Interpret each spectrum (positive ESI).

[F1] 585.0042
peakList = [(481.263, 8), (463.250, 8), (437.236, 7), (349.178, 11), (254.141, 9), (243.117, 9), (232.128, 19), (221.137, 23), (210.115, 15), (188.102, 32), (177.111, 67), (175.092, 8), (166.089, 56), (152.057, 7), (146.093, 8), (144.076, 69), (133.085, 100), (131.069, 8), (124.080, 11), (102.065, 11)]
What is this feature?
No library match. No confident formula. Low-mass fragments fit 144.076 C5H10N3O2+, 102.065 C3H8N3O+. tR 5.5 min.

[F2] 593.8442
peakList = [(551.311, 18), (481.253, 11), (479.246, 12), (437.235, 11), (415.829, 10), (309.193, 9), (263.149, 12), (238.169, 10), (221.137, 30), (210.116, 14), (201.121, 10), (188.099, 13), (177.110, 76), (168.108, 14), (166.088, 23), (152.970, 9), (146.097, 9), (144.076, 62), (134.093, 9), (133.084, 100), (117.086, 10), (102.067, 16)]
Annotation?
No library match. No confident formula. Low-mass fragments fit 146.097 C10H12N+. tR 5.0 min.

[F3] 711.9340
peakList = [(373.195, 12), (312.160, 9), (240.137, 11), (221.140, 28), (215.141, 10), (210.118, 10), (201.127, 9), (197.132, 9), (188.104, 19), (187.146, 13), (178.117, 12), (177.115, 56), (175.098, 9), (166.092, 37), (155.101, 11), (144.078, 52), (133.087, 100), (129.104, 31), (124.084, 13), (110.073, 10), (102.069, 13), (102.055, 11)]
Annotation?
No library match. No confident formula. Low-mass fragments fit 102.055 C4H8NO2+. tR 5.3 min.

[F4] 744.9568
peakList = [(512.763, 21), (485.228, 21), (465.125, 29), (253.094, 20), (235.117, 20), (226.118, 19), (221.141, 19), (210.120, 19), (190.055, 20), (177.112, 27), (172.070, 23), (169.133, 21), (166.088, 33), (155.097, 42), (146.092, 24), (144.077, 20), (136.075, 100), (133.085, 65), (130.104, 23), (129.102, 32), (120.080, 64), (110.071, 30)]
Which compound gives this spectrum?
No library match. No confident formula. Low-mass fragments fit 120.080 C8H10N+. Commonly read as 120.080 (phenylalanine immonium), though other structures fit. tR 5.4 min.

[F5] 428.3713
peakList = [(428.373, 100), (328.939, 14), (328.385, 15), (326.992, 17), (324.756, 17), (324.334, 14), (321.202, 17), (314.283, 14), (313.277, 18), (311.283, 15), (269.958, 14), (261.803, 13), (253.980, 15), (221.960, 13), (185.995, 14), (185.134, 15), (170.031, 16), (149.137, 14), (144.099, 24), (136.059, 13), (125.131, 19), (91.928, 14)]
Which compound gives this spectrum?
Tentative composition C25H50NO4+. Much of the strong signal is not assigned to this ion. tR 9.9 min.

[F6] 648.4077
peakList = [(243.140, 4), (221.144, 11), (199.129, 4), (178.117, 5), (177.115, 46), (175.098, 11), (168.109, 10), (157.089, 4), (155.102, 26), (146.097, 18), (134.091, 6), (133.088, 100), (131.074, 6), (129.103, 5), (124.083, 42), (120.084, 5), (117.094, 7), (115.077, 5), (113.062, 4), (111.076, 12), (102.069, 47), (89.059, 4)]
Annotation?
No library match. No confident formula. Low-mass fragments fit 146.097 C10H12N+, 129.103 C6H13N2O+. tR 5.1 min.

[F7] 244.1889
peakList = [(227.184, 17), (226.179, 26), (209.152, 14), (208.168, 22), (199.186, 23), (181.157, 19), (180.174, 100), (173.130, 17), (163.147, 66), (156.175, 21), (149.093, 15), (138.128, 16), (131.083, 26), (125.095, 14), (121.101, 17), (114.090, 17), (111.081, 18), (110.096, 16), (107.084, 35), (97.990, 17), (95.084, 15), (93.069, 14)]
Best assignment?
Tentative composition C13H26NO3+. Confidence 0.80. tR 6.0 min.
Annotated peaks: 93.069 = C7H9+; 107.084 = C8H11+; 110.096 = C7H12N+; 111.081 = C7H11O+; 114.090 = C6H12NO+; 121.101 = C9H13+; 125.095 = C8H13O+; 138.128 = C9H16N+; 156.175 = C10H22N+; 163.147 = C12H19+; 180.174 = C12H22N+; 181.157 = C12H21O+; 208.168 = C13H22NO+; 209.152 = C13H21O2+; 226.179 = C13H24NO2+

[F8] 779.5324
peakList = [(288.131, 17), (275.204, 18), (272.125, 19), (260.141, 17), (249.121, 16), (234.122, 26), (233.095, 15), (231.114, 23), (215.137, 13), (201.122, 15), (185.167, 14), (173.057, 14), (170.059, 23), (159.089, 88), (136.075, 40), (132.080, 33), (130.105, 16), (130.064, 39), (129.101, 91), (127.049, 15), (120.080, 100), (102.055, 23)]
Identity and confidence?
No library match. No confident formula. Low-mass fragments fit 130.064 C9H8N+, 102.055 C4H8NO2+. Commonly read as 130.064 (indole methylene), though other structures fit. tR 6.1 min.

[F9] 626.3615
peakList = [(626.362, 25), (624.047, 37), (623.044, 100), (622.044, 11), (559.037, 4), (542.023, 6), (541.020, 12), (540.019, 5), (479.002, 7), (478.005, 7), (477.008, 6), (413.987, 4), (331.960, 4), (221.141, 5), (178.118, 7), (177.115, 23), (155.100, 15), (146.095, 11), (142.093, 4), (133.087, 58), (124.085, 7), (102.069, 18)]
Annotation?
Tentative composition C34H49N4O7+. The selected precursor is its M+1 isotope peak. tR 5.1 min.

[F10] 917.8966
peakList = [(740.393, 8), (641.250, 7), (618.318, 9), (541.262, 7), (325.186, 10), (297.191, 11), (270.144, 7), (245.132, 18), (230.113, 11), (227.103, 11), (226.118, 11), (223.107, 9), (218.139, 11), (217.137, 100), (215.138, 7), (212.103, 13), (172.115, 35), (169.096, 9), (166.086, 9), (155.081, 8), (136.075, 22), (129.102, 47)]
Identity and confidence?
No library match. No confident formula. tR 5.3 min.

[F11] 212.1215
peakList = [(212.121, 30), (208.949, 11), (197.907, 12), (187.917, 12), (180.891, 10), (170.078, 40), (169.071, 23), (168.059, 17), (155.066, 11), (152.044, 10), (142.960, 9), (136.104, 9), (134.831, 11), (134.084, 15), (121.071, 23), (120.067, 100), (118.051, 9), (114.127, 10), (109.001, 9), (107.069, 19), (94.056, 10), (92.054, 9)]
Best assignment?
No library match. No confident formula. Low-mass fragments fit 107.069 C4H11O3+. tR 9.5 min.

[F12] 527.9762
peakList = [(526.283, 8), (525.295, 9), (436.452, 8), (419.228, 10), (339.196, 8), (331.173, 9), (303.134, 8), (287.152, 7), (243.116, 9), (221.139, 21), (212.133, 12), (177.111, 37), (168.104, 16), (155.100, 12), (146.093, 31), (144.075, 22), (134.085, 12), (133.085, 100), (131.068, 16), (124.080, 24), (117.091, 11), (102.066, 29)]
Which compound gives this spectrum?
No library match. No confident formula. Low-mass fragments fit 144.075 C5H10N3O2+, 117.091 C6H13O2+. tR 5.4 min.

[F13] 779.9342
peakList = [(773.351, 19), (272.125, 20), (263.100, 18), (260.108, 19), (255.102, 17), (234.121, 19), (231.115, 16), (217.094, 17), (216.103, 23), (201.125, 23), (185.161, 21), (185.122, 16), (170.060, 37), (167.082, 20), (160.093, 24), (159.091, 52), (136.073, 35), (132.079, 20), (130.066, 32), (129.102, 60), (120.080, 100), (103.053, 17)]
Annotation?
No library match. No confident formula. Low-mass fragments fit 130.066 C9H8N+, 120.080 C8H10N+. Commonly read as 130.066 (indole methylene), 120.080 (phenylalanine immonium), though other structures fit. tR 6.1 min.

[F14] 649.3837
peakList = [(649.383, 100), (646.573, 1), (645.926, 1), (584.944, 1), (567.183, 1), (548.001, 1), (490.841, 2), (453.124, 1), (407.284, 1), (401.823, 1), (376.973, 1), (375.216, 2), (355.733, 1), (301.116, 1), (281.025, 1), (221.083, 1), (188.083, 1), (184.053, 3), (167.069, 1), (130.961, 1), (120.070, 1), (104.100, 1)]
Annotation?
Tentative composition C36H58O8P+. This ion alone may not settle the call. tR 9.5 min.

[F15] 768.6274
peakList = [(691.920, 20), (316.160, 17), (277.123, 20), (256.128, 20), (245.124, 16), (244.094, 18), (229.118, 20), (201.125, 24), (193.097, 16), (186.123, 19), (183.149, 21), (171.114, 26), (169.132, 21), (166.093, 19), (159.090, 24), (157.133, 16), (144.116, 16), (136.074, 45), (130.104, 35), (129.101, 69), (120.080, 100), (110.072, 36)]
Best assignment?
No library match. No confident formula. tR 7.3 min.

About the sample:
Organism: Homo sapiens
Instrument: maXis
Run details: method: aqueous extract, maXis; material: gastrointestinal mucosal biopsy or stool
Data set: Human dataset
Keywords: Human, Gastrointestinal tract
